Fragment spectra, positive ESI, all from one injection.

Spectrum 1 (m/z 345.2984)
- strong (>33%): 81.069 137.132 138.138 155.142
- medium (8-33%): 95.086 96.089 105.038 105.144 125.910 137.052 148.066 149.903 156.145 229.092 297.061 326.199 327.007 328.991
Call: Best ion formula, uncertain: C20H41O4+. tR 3.8 min.
Peak assignments: 155.142 C10H19O+; 137.132 C10H17+; 95.086 C7H11+; 81.069 C6H9+

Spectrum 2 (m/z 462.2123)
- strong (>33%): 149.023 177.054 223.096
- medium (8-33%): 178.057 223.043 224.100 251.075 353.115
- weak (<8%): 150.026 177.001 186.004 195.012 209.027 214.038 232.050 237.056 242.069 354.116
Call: Tentatively Diethyl phthalate, CCOC(=O)c1ccccc1C(=O)OCC or a related isomer (C12H14O4, [2M+NH4]+). Likely class: Benzene and substituted derivatives. This ion alone may not settle the call. tR 4.9 min.
Peak assignments: 354.116 C16H20NO8+; 251.075 C9H15O8+; 237.056 C15H9O3+; 223.096 C12H15O4+; 195.012 C5H7O8+; 186.004 C6H4NO6+; 177.054 C10H9O3+; 149.023 C8H5O3+

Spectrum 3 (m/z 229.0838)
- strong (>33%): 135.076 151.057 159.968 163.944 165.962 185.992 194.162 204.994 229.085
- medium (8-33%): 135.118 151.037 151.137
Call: Best ion formula, uncertain: C14H13O3+. This scan alone may not settle the call. Much of the strong signal is not assigned to this ion. tR 1.8 min.

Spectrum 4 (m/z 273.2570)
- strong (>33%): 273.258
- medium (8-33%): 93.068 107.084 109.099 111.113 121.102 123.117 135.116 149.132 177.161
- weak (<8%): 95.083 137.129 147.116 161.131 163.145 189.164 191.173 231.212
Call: Ion formula C20H33+; adduct and structure open. tR 5.0 min.

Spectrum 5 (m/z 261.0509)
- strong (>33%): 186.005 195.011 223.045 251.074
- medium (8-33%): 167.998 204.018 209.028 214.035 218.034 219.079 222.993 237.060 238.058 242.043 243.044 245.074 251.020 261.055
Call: Best ion formula, uncertain: C12H14KO4+. This ion alone may not settle the call. Much of the strong signal is not assigned to this ion. tR 4.8 min.

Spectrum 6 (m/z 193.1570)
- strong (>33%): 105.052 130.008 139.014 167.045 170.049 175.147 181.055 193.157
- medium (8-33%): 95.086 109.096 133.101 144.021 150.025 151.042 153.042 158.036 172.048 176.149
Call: Best ion formula, uncertain: C13H21O+. This scan alone may not settle the call. Much of the strong signal is not assigned to this ion. tR 5.0 min.

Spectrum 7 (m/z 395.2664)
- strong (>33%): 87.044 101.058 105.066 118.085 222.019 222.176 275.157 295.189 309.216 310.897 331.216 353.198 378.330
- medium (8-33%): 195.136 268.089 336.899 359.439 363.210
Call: Small ions: 118.085 C5H12NO2+, 87.044 C4H7O2+. tR 4.2 min.

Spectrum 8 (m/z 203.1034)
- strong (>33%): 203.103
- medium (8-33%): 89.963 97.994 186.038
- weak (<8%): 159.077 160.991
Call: Best ion formula, uncertain: C11H16NaO2+. This ion alone may not settle the call. tR 4.3 min.

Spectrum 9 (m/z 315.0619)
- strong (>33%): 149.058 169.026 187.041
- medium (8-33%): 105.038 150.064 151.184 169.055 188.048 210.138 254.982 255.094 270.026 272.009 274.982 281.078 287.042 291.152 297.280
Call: Best ion formula, uncertain: C18H12NaO4+. This ion alone may not settle the call. tR 3.3 min.

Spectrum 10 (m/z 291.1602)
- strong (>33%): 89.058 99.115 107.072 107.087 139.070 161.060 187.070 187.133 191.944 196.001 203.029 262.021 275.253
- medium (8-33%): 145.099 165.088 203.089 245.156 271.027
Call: Losses from the precursor: CH2O2 to 245.156. Small ions: 89.058 C4H9O2+. Commonly read as 89.058 (polyethylene glycol unit), though other structures fit. tR 4.2 min.

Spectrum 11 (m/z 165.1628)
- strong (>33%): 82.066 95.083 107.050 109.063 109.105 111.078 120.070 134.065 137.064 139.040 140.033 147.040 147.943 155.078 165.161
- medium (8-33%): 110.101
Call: Best ion formula, uncertain: C12H21+. May be an in-source fragment. Much of the strong signal is not assigned to this ion. tR 4.5 min.

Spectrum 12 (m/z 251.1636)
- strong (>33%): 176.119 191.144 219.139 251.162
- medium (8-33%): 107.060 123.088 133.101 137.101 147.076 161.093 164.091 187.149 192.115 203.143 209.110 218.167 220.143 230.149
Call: Best ion formula, uncertain: C15H23O3+. Much of the strong signal is not assigned to this ion. tR 4.3 min.

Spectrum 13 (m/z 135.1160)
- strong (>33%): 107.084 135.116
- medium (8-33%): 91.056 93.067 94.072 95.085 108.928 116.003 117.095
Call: Best ion formula, uncertain: C10H15+. tR 4.6 min.

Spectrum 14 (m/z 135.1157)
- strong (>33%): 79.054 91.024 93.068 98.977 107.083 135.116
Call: Best ion formula, uncertain: C10H15+. May be an in-source fragment. Much of the strong signal is not assigned to this ion. tR 4.2 min.

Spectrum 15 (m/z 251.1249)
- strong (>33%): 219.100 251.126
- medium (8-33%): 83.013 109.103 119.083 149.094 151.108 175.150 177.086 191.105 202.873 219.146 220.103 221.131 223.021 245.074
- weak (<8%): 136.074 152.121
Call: Best ion formula, uncertain: C12H20NaO4+. tR 4.5 min.
Peak assignments: 251.126 precursor; 219.100 C11H16NaO3+ (loss of CH4O); 191.105 C10H16NaO2+ (loss of C2H4O2); 151.108 C8H16NaO+; 149.094 C8H14NaO+; 83.013 C4H3O2+

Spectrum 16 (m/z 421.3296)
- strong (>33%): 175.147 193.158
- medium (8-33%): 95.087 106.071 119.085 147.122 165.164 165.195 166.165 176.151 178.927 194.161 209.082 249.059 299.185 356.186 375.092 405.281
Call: Best ion formula, uncertain: C26H45O4+. This scan alone may not settle the call. tR 4.5 min.
Peak assignments: 209.082 C11H13O4+; 193.158 C13H21O+; 175.147 C13H19+; 165.164 C12H21+; 119.085 C9H11+; 95.087 C7H11+

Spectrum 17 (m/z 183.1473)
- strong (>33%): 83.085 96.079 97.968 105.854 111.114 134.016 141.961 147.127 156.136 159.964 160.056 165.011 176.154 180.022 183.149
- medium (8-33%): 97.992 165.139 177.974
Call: Losses from the precursor: HCN to 156.136, 2 H2O to 147.127. Small ions: 83.085 C6H11+. tR 4.4 min.

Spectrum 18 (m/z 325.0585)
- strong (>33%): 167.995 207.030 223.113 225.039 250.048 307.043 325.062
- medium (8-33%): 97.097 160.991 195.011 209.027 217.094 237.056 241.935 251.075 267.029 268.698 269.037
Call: No annotation. tR 4.9 min.

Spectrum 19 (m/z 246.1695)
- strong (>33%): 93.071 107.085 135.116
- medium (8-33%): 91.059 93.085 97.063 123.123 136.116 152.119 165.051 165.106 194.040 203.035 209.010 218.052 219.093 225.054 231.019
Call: Best ion formula, uncertain: C12H24NO4+. Much of the strong signal is not assigned to this ion. tR 4.5 min.

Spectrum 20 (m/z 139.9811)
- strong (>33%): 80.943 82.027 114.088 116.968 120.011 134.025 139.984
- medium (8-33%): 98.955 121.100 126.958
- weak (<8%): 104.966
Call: Likely inorganic or metal-containing ion. This scan alone may not settle the call. tR 3.0 min.

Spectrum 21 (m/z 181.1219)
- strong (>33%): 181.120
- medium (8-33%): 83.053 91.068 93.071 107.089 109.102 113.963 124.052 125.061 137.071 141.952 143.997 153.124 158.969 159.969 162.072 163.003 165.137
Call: Small ions: 109.102 C8H13+, 93.071 C7H9+. tR 4.4 min.

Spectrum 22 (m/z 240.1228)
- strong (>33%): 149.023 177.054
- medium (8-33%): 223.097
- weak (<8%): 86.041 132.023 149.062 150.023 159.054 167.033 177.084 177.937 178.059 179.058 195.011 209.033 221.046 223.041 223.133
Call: Tentatively Diethyl phthalate, CCOC(=O)c1ccccc1C(=O)OCC or a related isomer (C12H14O4, [M+NH4]+). Likely class: Benzene and substituted derivatives. tR 4.8 min.
Peak assignments: 223.097 C12H15O4+ (loss of NH3); 177.054 C10H9O3+ (loss of C2H9NO)
Candidates for C12H14O4 [M+NH4]+, with the chance of each: Diethyl phthalate, CCOC(=O)c1ccccc1C(=O)OCC (45%); 3,3-diethoxy-2-benzofuran-1-one, CCOC1(OCC)OC(=O)c2ccccc21 (8%); diethyl benzene-1,3-dicarboxylate, CCOC(=O)c1cccc(C(=O)OCC)c1 (4%); none of these (43%)

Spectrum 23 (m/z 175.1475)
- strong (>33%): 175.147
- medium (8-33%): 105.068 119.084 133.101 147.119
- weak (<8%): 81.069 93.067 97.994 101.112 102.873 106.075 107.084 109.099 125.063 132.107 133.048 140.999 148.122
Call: Best ion formula, uncertain: C13H19+. tR 4.5 min.

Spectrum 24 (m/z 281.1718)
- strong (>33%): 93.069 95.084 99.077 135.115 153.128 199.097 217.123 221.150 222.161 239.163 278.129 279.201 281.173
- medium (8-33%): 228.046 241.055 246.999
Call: Losses from the precursor: C2H4O2 to 221.150. Small ions: 153.128 C10H17O+. tR 4.7 min.

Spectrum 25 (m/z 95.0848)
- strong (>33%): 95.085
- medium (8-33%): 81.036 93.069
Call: Best ion formula, uncertain: C7H11+. May be an in-source fragment. tR 3.8 min.

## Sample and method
Organism listed for the study: Homo sapiens
MS platform: maXis
Sample: material: personal beauty product; method: UPLC-Q-TOF maXis positive mode
Study: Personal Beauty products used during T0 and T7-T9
